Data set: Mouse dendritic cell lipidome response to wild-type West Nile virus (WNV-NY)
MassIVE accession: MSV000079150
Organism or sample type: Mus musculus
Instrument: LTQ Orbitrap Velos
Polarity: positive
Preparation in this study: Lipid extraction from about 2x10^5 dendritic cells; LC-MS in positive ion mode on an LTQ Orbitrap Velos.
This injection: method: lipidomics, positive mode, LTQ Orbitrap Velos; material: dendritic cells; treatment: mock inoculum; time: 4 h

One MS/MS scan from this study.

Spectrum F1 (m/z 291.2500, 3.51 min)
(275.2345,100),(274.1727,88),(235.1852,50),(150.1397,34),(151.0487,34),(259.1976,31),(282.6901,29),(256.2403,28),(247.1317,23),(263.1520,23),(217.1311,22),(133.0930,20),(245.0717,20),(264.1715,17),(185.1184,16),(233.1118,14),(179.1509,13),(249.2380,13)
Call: Neutral losses: C2H2O to 249.2380. No formula scored well. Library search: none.
